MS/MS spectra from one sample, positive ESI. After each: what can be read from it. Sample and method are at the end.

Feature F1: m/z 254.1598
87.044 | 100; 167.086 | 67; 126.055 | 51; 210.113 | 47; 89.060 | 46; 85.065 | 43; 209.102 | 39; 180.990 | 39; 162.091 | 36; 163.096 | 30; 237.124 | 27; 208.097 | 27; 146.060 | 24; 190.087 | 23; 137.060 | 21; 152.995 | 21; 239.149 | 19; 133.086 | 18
Ion formula probably C10H24NO6+. This scan alone may not settle the call. Eluted at 37 s.
Peak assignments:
- m/z 85.065 C5H9O+
- m/z 87.044 C4H7O2+
- m/z 89.060 C4H9O2+
- m/z 126.055 C6H8NO2+
- m/z 133.086 C6H13O3+
- m/z 137.060 C8H9O2+
- m/z 163.096 C7H15O4+ (loss of C3H9NO2)
- m/z 209.102 C8H17O6+ (loss of C2H7N)

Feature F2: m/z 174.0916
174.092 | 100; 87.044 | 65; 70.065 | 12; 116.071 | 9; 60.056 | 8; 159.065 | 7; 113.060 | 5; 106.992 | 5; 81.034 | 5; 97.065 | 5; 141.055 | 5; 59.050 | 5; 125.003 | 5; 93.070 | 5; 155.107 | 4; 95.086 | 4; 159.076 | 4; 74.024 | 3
Ion formula probably C11H12NO+. This scan alone may not settle the call. Eluted at 41 s.

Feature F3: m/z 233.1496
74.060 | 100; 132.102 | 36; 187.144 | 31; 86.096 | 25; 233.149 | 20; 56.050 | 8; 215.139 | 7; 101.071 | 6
Ion C10H21N2O4+, likely [M+H]+ of C10H20N2O4; structure open. Likely class: Carboxylic acids and derivatives. Eluted at 33 s.
Peak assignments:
- m/z 56.050 C3H6N+
- m/z 74.060 C3H8NO+
- m/z 86.096 C5H12N+
- m/z 101.071 C4H9N2O+
- m/z 132.102 C6H14NO2+
- m/z 187.144 C9H19N2O2+ (loss of CH2O2)
- m/z 215.139 C10H19N2O3+ (loss of H2O)
- m/z 233.149 C10H21N2O4+ precursor
Chance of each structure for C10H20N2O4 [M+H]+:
- Threonylleucine, CC(C)CC(NC(=O)C(N)C(C)O)C(=O)O: 30%
- Thr-Ile, CCC(C)C(NC(=O)C(N)C(C)O)C(=O)O: 10%
- none of these: 60%

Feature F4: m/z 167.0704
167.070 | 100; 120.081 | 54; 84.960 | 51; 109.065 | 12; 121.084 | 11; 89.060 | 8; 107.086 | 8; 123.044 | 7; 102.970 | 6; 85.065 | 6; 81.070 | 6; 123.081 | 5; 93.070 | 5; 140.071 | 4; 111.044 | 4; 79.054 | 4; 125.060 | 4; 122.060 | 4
Neutral losses: C3H2O3 to 81.070. Low-mass fragments fit 125.060 C7H9O2+, 123.081 C8H11O+, 123.044 C7H7O2+, 122.060 C7H8NO+, 111.044 C6H7O2+, 109.065 C7H9O+, 107.086 C8H11+, 93.070 C7H9+, 89.060 C4H9O2+, 85.065 C5H9O+, 81.070 C6H9+, 79.054 C6H7+. No formula scored well. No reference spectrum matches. Eluted at 39 s.

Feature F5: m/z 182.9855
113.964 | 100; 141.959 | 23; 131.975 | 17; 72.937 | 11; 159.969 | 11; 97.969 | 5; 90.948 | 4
Reads as inorganic or metal-containing ion. Eluted at 40 s.

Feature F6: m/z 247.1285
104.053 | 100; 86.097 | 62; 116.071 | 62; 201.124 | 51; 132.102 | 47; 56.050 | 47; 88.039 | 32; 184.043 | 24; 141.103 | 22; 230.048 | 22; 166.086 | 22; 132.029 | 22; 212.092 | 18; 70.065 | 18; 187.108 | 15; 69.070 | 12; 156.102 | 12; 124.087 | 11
The ion is C10H19N2O5+. Likely class: Carboxylic acids and derivatives. Eluted at 37 s.
Peak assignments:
- m/z 56.050 C3H6N+
- m/z 69.070 C5H9+
- m/z 70.065 C4H8N+
- m/z 86.097 C5H12N+
- m/z 88.039 C3H6NO2+
- m/z 116.071 C5H10NO2+
- m/z 132.029 C4H6NO4+
- m/z 132.102 C6H14NO2+
- m/z 141.103 C7H13N2O+
- m/z 156.102 C8H14NO2+ (loss of C2H5NO3)
- m/z 166.086 C9H12NO2+ (loss of CH7NO3)
- m/z 187.108 C8H15N2O3+ (loss of C2H4O2)
- m/z 201.124 C9H17N2O3+ (loss of CH2O2)
- m/z 212.092 C10H14NO4+ (loss of H2O + NH3)

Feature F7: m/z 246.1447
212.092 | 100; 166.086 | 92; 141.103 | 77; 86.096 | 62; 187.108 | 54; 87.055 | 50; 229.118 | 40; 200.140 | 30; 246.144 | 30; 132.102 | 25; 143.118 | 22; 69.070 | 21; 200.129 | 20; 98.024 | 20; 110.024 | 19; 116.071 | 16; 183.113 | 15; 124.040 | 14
Ion C10H20N3O4+, likely [M+H]+ of C10H19N3O4; structure open. Likely class: Carboxylic acids and derivatives. Eluted at 33 s.
Peak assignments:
- m/z 69.070 C5H9+
- m/z 86.096 C5H12N+
- m/z 87.055 C3H7N2O+
- m/z 98.024 C4H4NO2+
- m/z 110.024 C5H4NO2+
- m/z 116.071 C5H10NO2+
- m/z 124.040 C6H6NO2+
- m/z 132.102 C6H14NO2+
- m/z 141.103 C7H13N2O+
- m/z 143.118 C7H15N2O+
- m/z 166.086 C9H12NO2+ (loss of CH8N2O2)
- m/z 183.113 C9H15N2O2+ (loss of CH5NO2)
- m/z 187.108 C8H15N2O3+ (loss of C2H5NO)
- m/z 200.140 C9H18N3O2+ (loss of CH2O2)
- m/z 229.118 C10H17N2O4+ (loss of NH3)
- m/z 246.144 C10H20N3O4+ precursor
Chance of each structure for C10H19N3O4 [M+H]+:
- Asparaginyl-Isoleucine, CCC(C)C(NC(=O)C(N)CC(N)=O)C(=O)O: 18%
- Asn-Leu, CC(C)CC(NC(=O)C(N)CC(N)=O)C(=O)O: 4%
- none of these: 78%

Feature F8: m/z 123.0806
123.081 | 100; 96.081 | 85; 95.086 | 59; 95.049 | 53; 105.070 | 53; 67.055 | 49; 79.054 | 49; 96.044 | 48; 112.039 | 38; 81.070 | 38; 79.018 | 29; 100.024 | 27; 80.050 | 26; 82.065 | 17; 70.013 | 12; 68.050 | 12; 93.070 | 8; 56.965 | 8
Ion C8H11O+, likely [M+H]+ of C8H10O; structure open. Eluted at 42 s.
Peak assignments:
- m/z 67.055 C5H7+ (loss of C3H4O)
- m/z 79.018 C5H3O+ (loss of C3H8)
- m/z 79.054 C6H7+ (loss of C2H4O)
- m/z 81.070 C6H9+ (loss of C2H2O)
- m/z 93.070 C7H9+ (loss of CH2O)
- m/z 95.049 C6H7O+ (loss of C2H4)
- m/z 95.086 C7H11+ (loss of CO)
- m/z 105.070 C8H9+ (loss of H2O)
- m/z 123.081 C8H11O+ precursor

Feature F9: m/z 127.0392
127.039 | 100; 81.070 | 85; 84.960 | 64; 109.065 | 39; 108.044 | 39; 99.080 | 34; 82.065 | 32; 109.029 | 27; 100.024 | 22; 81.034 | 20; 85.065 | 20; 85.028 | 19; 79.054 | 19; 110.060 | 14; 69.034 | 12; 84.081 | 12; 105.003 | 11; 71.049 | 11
Neutral losses: H2O to 109.029, C2H2O to 85.028, CH2O2 to 81.034. Low-mass fragments fit 109.029 C6H5O2+, 85.028 C4H5O2+, 81.034 C5H5O+, 79.054 C6H7+, 71.049 C4H7O+, 69.034 C4H5O+. No formula scored well. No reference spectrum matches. Eluted at 43 s.

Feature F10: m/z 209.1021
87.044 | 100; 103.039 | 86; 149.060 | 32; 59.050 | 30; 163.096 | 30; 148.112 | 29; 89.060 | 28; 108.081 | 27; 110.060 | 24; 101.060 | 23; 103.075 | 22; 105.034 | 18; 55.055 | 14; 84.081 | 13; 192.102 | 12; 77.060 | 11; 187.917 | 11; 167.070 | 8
Neutral losses: CH2O2 to 163.096, C5H8O4 to 77.060. Low-mass fragments fit 110.060 C6H8NO+, 108.081 C7H10N+, 103.075 C5H11O2+, 103.039 C4H7O3+, 101.060 C5H9O2+, 89.060 C4H9O2+, 87.044 C4H7O2+, 84.081 C5H10N+, 77.060 C3H9O2+, 59.050 C3H7O+, 55.055 C4H7+. Often a marker: 89.060 (polyethylene glycol unit); isomers are possible. No formula scored well. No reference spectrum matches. Eluted at 37 s.

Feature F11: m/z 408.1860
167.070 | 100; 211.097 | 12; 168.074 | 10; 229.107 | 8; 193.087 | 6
[M+NH4]+ of C17H26O10; a weak lead is COc1cc(CC(O)CO)cc(OC)c1OC1OC(CO)C(O)C(O)C1O or something close to it. Eluted at 43 s.
Peak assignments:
- m/z 167.070 C9H11O3+
- m/z 193.087 C11H13O3+
- m/z 211.097 C11H15O4+
- m/z 229.107 C11H17O5+
Chance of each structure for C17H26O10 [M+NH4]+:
- COc1cc(CC(O)CO)cc(OC)c1OC1OC(CO)C(O)C(O)C1O: 53%
- Todatriol glucoside, COc1cc(CC(O)COC2OC(CO)C(O)C(O)C2O)cc(O)c1OC: 10%
- COc1cc(CC(O)COC2OC(CO)C(O)C(O)C2O)cc(OC)c1O: 6%
- none of these: 31%

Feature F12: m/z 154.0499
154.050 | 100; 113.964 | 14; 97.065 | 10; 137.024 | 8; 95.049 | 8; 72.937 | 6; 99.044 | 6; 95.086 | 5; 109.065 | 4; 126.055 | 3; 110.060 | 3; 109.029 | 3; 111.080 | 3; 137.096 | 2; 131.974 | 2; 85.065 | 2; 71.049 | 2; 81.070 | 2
Ion formula probably C7H8NO3+. Eluted at 36 s.

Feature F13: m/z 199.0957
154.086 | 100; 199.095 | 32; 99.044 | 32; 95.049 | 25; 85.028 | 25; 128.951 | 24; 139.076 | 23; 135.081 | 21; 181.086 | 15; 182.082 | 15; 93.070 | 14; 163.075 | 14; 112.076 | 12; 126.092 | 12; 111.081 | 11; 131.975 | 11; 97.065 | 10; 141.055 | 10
The ion is C10H15O4+. Eluted at 41 s.
Peak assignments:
- m/z 85.028 C4H5O2+
- m/z 93.070 C7H9+
- m/z 95.049 C6H7O+
- m/z 97.065 C6H9O+
- m/z 99.044 C5H7O2+
- m/z 111.081 C7H11O+ (loss of C3H4O3)
- m/z 135.081 C9H11O+ (loss of CH2O2 + H2O)
- m/z 139.076 C8H11O2+ (loss of C2H4O2)
- m/z 141.055 C7H9O3+ (loss of C3H6O)
- m/z 163.075 C10H11O2+ (loss of 2 H2O)
- m/z 181.086 C10H13O3+ (loss of H2O)
- m/z 199.095 C10H15O4+ precursor

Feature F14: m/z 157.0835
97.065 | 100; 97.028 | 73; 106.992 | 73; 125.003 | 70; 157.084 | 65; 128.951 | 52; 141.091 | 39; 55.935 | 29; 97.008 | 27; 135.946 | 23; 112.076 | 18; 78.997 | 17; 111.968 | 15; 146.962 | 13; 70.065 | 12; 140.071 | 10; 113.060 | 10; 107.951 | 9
Low-mass fragments fit 113.060 C6H9O2+, 112.076 C6H10NO+, 97.028 C5H5O2+. No formula scored well. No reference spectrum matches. Eluted at 40 s.

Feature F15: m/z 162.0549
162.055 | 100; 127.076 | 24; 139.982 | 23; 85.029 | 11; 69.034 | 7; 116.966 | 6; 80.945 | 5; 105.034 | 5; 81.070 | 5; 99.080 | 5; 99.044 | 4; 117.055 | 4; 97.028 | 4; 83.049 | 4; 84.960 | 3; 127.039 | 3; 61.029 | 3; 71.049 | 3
Ion formula probably C9H8NO2+. Eluted at 42 s.

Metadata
Organism: Homo sapiens
Mass spectrometer: Q Exactive
Study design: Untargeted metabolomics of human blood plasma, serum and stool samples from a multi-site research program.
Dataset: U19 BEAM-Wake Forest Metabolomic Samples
